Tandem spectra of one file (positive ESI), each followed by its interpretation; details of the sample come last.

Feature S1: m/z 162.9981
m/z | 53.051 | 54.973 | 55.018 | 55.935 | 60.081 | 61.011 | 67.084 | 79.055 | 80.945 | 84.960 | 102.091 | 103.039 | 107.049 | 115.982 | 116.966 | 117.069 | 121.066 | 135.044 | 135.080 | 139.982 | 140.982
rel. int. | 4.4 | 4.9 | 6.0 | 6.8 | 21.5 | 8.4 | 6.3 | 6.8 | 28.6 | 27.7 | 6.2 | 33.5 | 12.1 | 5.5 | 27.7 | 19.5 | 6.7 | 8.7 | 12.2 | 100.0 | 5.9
Reads as inorganic or metal-containing ion. RT 59 s.

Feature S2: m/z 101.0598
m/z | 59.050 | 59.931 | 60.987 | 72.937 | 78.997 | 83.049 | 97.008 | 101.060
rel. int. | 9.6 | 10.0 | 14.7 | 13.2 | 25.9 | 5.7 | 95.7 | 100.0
Composition C5H9O2+; not identified further. A better scan would help confirm this. Much of the strong signal is not assigned to this ion. RT 61 s.

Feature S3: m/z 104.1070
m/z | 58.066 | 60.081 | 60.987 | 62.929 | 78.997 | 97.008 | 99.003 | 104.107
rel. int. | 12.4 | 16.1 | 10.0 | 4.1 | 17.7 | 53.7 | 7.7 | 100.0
Composition C5H14NO+; not identified further. RT 62 s.

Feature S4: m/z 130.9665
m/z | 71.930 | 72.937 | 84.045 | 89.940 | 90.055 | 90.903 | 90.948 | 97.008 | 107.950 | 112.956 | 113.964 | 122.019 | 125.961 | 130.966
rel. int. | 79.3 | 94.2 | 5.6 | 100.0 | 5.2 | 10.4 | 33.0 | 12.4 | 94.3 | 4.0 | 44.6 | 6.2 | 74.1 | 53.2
Probably not a sample metabolite as such: iron adduct ion, FeC2H5NO2+. RT 68 s.

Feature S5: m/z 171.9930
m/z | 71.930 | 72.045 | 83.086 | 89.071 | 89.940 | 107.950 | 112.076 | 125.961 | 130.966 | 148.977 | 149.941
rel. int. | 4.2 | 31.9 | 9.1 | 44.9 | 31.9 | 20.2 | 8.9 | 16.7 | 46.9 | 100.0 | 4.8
Reads as inorganic or metal-containing ion. RT 69 s.

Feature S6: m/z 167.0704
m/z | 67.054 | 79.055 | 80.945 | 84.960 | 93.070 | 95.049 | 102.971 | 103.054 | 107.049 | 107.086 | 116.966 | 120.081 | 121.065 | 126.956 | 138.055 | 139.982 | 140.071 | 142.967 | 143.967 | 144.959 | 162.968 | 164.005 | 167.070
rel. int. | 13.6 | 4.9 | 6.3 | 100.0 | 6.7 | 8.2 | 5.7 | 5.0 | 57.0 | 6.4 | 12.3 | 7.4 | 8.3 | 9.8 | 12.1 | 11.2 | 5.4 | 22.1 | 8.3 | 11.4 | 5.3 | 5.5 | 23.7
Composition C9H11O3+; not identified further. A better scan would help confirm this. Much of the strong signal is not assigned to this ion. RT 70 s.

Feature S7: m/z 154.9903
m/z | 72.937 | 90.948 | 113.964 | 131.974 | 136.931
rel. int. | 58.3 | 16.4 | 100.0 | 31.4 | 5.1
Reads as inorganic or metal-containing ion. RT 71 s.

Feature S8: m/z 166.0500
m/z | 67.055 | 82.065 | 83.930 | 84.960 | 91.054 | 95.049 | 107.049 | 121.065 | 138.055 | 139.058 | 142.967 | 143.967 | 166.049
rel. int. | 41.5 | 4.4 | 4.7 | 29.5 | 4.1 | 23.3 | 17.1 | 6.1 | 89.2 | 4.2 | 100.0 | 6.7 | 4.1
Composition C8H8NO3+; not identified further. A better scan would help confirm this. RT 71 s.
Peak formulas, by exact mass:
- 67.055 = C5H7+
- 82.065 = C5H8N+
- 91.054 = C7H7+
- 95.049 = C6H7O+
- 107.049 = C7H7O+
- 138.055 = C7H8NO2+
- 166.049 = C8H8NO3+ precursor

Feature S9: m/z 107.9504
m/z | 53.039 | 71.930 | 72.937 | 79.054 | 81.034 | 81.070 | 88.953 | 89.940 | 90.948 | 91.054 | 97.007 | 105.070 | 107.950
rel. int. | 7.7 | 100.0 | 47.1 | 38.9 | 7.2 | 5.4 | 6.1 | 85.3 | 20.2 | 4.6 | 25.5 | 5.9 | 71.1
Reads as inorganic or metal-containing ion. RT 73 s.

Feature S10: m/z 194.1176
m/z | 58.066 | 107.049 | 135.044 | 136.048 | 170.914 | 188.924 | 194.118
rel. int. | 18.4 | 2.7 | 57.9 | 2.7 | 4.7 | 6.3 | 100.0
[M]+ of C11H16NO2; best candidate, uncertain: (4-carboxyphenyl)methyl-trimethylazanium, C[N+](C)(C)Cc1ccc(C(=O)O)cc1. RT 77 s.
Ranked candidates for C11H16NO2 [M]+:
- (4-carboxyphenyl)methyl-trimethylazanium, C[N+](C)(C)Cc1ccc(C(=O)O)cc1 (57%)
- (3-carboxyphenyl)methyl-trimethylazanium, C[N+](C)(C)Cc1cccc(C(=O)O)c1 (6%)
- not listed (37%)
Peak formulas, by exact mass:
- 58.066 = C3H8N+
- 107.049 = C7H7O+
- 135.044 = C8H7O2+
- 194.118 = C11H16NO2+ precursor

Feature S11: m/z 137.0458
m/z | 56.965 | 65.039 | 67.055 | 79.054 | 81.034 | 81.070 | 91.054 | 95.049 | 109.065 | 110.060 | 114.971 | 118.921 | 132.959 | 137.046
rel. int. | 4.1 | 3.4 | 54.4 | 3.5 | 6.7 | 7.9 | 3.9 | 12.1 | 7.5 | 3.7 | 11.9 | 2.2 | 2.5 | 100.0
Tentative composition C5H5N4O+. RT 80 s.

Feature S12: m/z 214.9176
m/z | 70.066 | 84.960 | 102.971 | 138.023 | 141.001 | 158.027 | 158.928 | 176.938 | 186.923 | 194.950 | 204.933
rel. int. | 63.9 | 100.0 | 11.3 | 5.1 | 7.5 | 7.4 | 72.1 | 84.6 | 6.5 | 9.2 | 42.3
Reads as inorganic or metal-containing ion. RT 83 s.

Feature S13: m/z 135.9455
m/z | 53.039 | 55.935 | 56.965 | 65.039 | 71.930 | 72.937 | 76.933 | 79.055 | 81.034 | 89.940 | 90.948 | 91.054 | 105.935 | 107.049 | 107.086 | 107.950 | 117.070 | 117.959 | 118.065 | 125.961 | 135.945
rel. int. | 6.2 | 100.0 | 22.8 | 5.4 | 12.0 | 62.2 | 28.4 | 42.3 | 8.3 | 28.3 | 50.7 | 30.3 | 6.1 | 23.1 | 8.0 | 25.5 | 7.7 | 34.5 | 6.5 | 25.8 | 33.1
Reads as inorganic or metal-containing ion. RT 84 s.

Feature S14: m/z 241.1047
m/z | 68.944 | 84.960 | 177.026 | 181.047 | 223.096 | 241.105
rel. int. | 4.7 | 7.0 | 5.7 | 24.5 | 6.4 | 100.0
Tentative composition C10H18NaO5+. A better scan would help confirm this. RT 87 s.
Peak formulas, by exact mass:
- 181.047 = C7H10NaO4+
- 241.105 = C10H18NaO5+ precursor

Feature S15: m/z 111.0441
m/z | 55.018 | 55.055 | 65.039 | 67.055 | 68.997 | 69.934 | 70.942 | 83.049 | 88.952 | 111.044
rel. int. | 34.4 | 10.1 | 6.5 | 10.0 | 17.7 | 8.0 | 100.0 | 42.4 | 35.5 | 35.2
Likely formula C6H6O2 ([M+H]+, ion C6H7O2+). RT 88 s.

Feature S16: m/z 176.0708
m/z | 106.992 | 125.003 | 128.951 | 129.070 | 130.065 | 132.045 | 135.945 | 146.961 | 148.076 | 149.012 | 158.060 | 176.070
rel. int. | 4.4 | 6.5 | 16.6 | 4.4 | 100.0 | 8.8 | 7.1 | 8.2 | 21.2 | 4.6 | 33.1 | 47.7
Likely formula C10H9NO2 ([M+H]+, ion C10H10NO2+). RT 91 s.
Ranked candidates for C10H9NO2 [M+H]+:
- 4,5-dihydro-1H-1-benzazepine-2,3-dione, O=C1CCc2ccccc2NC1=O (7%)
- Indole-3-acetic acid, O=C(O)Cc1c[nH]c2ccccc12 (3%)
- not listed (90%)
Peak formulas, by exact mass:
- 130.065 = C9H8N+
- 132.045 = C8H6NO+
- 148.076 = C9H10NO+
- 158.060 = C10H8NO+
- 176.070 = C10H10NO2+ precursor

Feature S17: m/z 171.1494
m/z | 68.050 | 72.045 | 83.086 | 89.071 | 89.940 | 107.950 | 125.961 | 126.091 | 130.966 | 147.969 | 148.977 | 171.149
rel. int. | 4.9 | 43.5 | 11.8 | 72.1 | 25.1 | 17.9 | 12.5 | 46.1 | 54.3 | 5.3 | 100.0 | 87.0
Tentative composition C9H19N2O+. RT 93 s.

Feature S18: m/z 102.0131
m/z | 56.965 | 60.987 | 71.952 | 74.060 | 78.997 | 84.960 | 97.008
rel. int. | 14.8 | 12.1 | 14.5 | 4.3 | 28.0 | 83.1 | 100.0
Reads as inorganic or metal-containing ion. RT 93 s.

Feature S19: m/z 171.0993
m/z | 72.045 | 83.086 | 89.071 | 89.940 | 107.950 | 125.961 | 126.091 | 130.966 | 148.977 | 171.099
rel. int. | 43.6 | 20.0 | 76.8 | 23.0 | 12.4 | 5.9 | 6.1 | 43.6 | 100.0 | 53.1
No formula scored well. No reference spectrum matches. RT 97 s.

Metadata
Sample origin: Mus musculus
Instrument: Q Exactive
Preparation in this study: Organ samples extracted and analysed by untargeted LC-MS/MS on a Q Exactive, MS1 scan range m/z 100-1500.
Material: heart
Sex: female
Data set: ABX 3D Mouse Plates 22-28
Keywords: 3DMouse
